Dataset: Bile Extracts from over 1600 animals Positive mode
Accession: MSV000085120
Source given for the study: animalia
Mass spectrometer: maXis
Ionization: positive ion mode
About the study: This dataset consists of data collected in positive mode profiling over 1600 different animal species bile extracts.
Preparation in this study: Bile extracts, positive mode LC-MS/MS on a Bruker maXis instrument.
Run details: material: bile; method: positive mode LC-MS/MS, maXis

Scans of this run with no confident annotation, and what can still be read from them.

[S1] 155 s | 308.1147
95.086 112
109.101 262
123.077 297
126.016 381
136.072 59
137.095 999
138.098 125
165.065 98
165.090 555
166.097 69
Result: Fragments with one fitting formula: 109.101 C8H13+, 95.086 C7H11+.

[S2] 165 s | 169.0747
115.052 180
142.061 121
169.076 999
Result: The ion is C11H9N2+. This scan alone may not settle the call.

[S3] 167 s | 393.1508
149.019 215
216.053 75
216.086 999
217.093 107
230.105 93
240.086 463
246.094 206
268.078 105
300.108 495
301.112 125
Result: Tentatively COC(=O)NC(C(=O)OC)C(O)Cc1c(C)nc2n(C)c3nc[nH]c3c(=O)n12 (C16H20N6O6, [M+H]+). (p = 0.60).
Assigned peaks: 300.108: C14H14N5O3+
Candidates for C16H20N6O6 [M+H]+, with the chance of each: COC(=O)NC(C(=O)OC)C(O)Cc1c(C)nc2n(C)c3nc[nH]c3c(=O)n12 (0.60); COC(=O)NC(CC(O)c1c(C)nc2n(C)c3nc[nH]c3c(=O)n12)C(=O)OC (in silico) (0.03); not listed (0.37)

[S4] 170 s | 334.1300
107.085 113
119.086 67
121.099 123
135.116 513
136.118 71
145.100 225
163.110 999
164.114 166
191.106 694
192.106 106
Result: Ion formula probably C14H24NO6S+. (p = 0.74).
Assigned peaks: 107.085: C8H11+; 119.086: C9H11+; 121.099: C9H13+; 135.116: C10H15+; 145.100: C11H13+; 163.110: C11H15O+; 191.106: C12H15O2+

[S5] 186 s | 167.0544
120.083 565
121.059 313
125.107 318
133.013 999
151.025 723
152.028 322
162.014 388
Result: Ion formula probably C5H11O6+. This scan alone may not settle the call. Some main peaks are unassigned, so the spectrum may be mixed.

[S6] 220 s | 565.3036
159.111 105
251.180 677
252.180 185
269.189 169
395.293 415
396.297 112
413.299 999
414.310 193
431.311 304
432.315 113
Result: C27H49O10S+; most likely C27H48O10S as [M+H]+. No structure assigned. Some main peaks are unassigned, so the spectrum may be mixed.

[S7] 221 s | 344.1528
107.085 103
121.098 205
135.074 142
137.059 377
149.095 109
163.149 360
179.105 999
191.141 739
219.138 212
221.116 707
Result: The ion is C16H26NO5S+. This scan alone may not settle the call. (p = 0.91).
Assigned peaks: 107.085: C8H11+; 137.059: C8H9O2+; 149.095: C10H13O+; 179.105: C11H15O2+; 191.141: C13H19O+; 219.138: C14H19O2+; 221.116: C13H17O3+

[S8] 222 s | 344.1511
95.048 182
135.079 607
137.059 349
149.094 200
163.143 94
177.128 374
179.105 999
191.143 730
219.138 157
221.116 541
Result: Ion formula probably C16H26NO5S+. This scan alone may not settle the call. (p = 0.77).
Assigned peaks: 95.048: C6H7O+; 135.079: C9H11O+; 137.059: C8H9O2+; 149.094: C10H13O+; 177.128: C12H17O+; 179.105: C11H15O2+; 219.138: C14H19O2+; 221.116: C13H17O3+

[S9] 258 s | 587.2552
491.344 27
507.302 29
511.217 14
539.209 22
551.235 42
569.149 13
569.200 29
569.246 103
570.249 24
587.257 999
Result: Mass differences fit H2O to 569.246, 2 H2O to 551.235.

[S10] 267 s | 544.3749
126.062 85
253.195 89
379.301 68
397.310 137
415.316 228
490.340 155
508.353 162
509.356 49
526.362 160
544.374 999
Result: C31H50N3O5+; most likely C31H49N3O5 as [M+H]+. No structure assigned. Class: Steroids and steroid derivatives. This scan alone may not settle the call. (p = 0.89).
Assigned peaks: 253.195: C19H25+; 397.310: C27H41O2+; 490.340: C31H44N3O2+; 508.353: C31H46N3O3+; 526.362: C31H48N3O4+; 544.374: C31H50N3O5+ precursor
Candidates for C31H49N3O5 [M+H]+, with the chance of each: CC(CCC(=O)O)C1CCC2C3C(O)CC4CC(NC(Cc5cncn5C)C(=O)O)CCC4(C)C3CCC12C (0.15); CC(CCC(=O)NC(Cc1cncn1C)C(=O)O)C1CCC2C3CCC4CC(O)CCC4(C)C3CC(O)C12C (in silico) (0.08); CC(CCC(=O)NC(Cc1cncn1C)C(=O)O)C1CCC2C3C(O)CC4CC(O)CCC4(C)C3CCC12C (in silico) (0.06); not listed (0.71)

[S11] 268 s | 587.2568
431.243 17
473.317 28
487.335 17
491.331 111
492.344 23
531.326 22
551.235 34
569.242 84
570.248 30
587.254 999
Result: Mass differences fit H2O to 569.242, 2 H2O to 551.235.

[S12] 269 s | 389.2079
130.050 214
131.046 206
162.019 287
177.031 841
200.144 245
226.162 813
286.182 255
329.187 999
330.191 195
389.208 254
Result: Mass differences fit C2H4O2 to 329.187.

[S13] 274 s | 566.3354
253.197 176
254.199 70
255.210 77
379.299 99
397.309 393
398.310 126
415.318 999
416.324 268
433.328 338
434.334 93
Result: [M+NH4]+ of C27H48O9S; a weak lead is 5beta-scymnol sulfate, CC(CCC(O)C(CO)COS(=O)(=O)O)C1CCC2C3C(O)CC4CC(O)CCC4(C)C3CC(O)C12C or something close to it. Class: Steroids and steroid derivatives. (p = 0.51).
Assigned peaks: 253.197: C16H29S+; 255.210: C19H27+; 379.299: C24H43OS+; 397.309: C24H45O2S+; 415.318: C24H47O3S+; 433.328: C24H49O4S+
Candidates for C27H48O9S [M+NH4]+, with the chance of each: 5beta-scymnol sulfate, CC(CCC(O)C(CO)COS(=O)(=O)O)C1CCC2C3C(O)CC4CC(O)CCC4(C)C3CC(O)C12C (0.18); not listed (0.82)

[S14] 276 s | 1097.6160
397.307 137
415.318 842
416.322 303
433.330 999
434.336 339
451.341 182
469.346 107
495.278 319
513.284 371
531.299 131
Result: Ion formula probably C54H97O18S2+. (p = 0.69)

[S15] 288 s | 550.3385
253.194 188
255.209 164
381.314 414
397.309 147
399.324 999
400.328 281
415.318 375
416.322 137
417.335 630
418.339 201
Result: C27H52NO8S+; most likely C27H48O8S as [M+NH4]+. No structure assigned. Class: Steroids and steroid derivatives. (p = 0.98).
Assigned peaks: 253.194: C19H25+; 255.209: C19H27+; 381.314: C24H45OS+; 397.309: C24H45O2S+; 399.324: C24H47O2S+; 415.318: C24H47O3S+; 417.335: C24H49O3S+
Candidates for C27H48O8S [M+NH4]+, with the chance of each: CC(CCCC(C)(O)COS(=O)(=O)O)C1CCC2C3C(O)CC4CC(O)CCC4(C)C3CC(O)C12C (0.07); 5b-Cyprinol sulfate, CC(CCCC(CO)COS(=O)(=O)O)C1CCC2C3C(O)CC4CC(O)CCC4(C)C3CC(O)C12C (0.03); not listed (0.90)

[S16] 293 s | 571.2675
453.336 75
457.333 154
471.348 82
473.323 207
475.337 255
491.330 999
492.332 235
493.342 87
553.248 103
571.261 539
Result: Ion formula probably C27H48KO8S+. This ion alone may not settle the call. Some main peaks are unassigned, so the spectrum may be mixed.

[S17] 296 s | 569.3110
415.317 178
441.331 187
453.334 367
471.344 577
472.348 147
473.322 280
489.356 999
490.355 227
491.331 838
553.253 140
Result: C28H50NaO8S+; most likely C28H50O8S as [M+Na]+. No structure assigned. Class: Steroids and steroid derivatives. (p = 0.77).
Assigned peaks: 471.344: C28H48NaO4+; 489.356: C28H50NaO5+; 491.331: C27H48NaO6+

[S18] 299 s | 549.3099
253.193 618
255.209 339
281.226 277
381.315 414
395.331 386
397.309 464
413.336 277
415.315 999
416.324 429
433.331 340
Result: C27H49O9S+; most likely C27H48O9S as [M+H]+. No structure assigned. Class: Steroids and steroid derivatives. (p = 0.93).
Assigned peaks: 253.193: C19H25+; 255.209: C19H27+; 381.315: C24H45OS+; 397.309: C24H45O2S+; 433.331: C24H49O4S+
Candidates for C27H48O9S [M+H]+, with the chance of each: 5beta-scymnol sulfate, CC(CCC(O)C(CO)COS(=O)(=O)O)C1CCC2C3C(O)CC4CC(O)CCC4(C)C3CC(O)C12C (0.30); not listed (0.70)

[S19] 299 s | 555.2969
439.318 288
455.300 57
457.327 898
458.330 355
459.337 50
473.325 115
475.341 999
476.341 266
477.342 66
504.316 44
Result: C27H48NaO8S+; most likely C27H48O8S as [M+Na]+. No structure assigned. Class: Steroids and steroid derivatives. (p = 0.95).
Assigned peaks: 457.327: C27H46NaO4+; 473.325: C27H46NaO5+

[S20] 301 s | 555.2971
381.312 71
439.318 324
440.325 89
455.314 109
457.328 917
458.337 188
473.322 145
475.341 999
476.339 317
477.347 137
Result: C27H48NaO8S+; most likely C27H48O8S as [M+Na]+. No structure assigned. Class: Steroids and steroid derivatives. (p = 0.91).
Assigned peaks: 457.328: C27H46NaO4+; 473.322: C27H46NaO5+

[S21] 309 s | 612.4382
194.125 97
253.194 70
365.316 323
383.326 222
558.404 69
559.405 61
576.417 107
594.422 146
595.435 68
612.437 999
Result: Ion formula probably C36H58N3O5+. This scan alone may not settle the call. (p = 0.77).
Assigned peaks: 253.194: C19H25+; 558.404: C36H52N3O2+; 559.405: C33H55N2O5+; 576.417: C36H54N3O3+; 594.422: C36H56N3O4+; 612.437: C36H58N3O5+ precursor

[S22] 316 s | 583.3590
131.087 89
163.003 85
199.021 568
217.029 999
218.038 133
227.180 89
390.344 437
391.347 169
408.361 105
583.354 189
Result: Ion formula probably C33H52NaO7+. This ion alone may not settle the call. (p = 0.66).
Assigned peaks: 227.180: C17H23+; 583.354: C33H52NaO7+ precursor

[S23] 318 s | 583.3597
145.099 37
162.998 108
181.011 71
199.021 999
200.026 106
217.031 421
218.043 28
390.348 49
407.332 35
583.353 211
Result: Ion formula probably C33H52NaO7+. (p = 0.66).
Assigned peaks: 162.998: C6H4NaO4+; 583.353: C33H52NaO7+ precursor
Candidates for C33H52O7 [M+Na]+, with the chance of each: Vitamin D3 glucosiduronate, C=C1CCC(OC2OC(C(=O)O)C(O)C(O)C2O)CC1=CC=C1CCCC2(C)C1CCC2C(C)CCCC(C)C (0.16); CC(C)=CCCC(C)C1CCC2C3CC=C4CC(OC5OC(C(=O)O)C(O)C(O)C5O)CCC4(C)C3CCC12C (in silico) (0.04); not listed (0.80)

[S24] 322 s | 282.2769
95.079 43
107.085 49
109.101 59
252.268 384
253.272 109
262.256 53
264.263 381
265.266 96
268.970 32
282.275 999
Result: The ion is C18H36NO+. This scan alone may not settle the call.

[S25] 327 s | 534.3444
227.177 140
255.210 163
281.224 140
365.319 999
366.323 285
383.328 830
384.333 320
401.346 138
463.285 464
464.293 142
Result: Ion formula probably C27H52NO7S+. (p = 0.69).
Assigned peaks: 227.177: C17H23+; 255.210: C19H27+; 281.224: C21H29+; 365.319: C24H45S+; 463.285: C27H43O4S+

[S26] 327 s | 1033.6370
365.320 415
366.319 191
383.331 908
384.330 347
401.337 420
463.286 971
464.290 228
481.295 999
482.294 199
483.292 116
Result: Ion formula probably C54H97O14S2+. (p = 0.57).
Assigned peaks: 401.337: C27H45O2+

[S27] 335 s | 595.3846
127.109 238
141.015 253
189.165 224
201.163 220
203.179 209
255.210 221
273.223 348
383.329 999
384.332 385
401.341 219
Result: Ion formula probably C33H55O9+. This scan alone may not settle the call. (p = 0.74).
Assigned peaks: 201.163: C15H21+; 203.179: C15H23+; 255.210: C19H27+; 383.329: C27H43O+; 401.341: C27H45O2+
Candidates for C33H56O10 [M+H-H2O]+, with the chance of each: cholestane-3,7,12,25-tetrol-3-glucuronide, CC(CCCC(C)(C)O)C1CCC2C3C(O)CC4CC(OC5OC(C(=O)O)C(O)C(O)C5O)CCC4(C)C3CC(O)C12C (0.10); not listed (0.90)

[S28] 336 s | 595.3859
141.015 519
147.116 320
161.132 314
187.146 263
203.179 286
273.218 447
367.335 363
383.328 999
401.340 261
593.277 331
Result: Ion formula probably C33H55O9+. This scan alone may not settle the call. (p = 0.72).
Assigned peaks: 147.116: C11H15+; 161.132: C12H17+; 187.146: C14H19+; 203.179: C15H23+; 273.218: C19H29O+; 367.335: C27H43+; 383.328: C27H43O+; 401.340: C27H45O2+
Candidates for C33H56O10 [M+H-H2O]+, with the chance of each: cholestane-3,7,12,25-tetrol-3-glucuronide, CC(CCCC(C)(C)O)C1CCC2C3C(O)CC4CC(OC5OC(C(=O)O)C(O)C(O)C5O)CCC4(C)C3CC(O)C12C (0.10); not listed (0.90)

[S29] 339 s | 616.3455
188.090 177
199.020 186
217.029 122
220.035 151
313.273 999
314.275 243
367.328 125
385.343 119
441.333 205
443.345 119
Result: C27H55NO12P+; most likely C27H54NO12P as [M+H]+. No structure assigned. Class: Glycerophospholipids. This scan alone may not settle the call. (p = 0.84).
Assigned peaks: 188.090: C8H14NO4+; 220.035: C7H11NO5P+; 313.273: C19H37O3+
Candidates for C27H54NO12P [M+H]+, with the chance of each: CCCCCCCCCCCCCCCC(=O)OCC(O)COP(=O)(O)OCCNCC1(O)OCC(O)C(O)C1O (0.18); CCCCCCCCCCCCCCCC(=O)OC(CO)COP(=O)(O)OCCNCC1(O)OCC(O)C(O)C1O (0.08); not listed (0.74)

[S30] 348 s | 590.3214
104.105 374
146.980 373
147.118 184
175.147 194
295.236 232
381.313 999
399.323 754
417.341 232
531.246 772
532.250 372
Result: A weak lead: LPC 22:6, C30H50NO7P, [M+Na]+. This scan alone may not settle the call. (p = 0.58).
Assigned peaks: 146.980: C2H5NaO4P+; 175.147: C13H19+; 531.246: C27H41NaO7P+
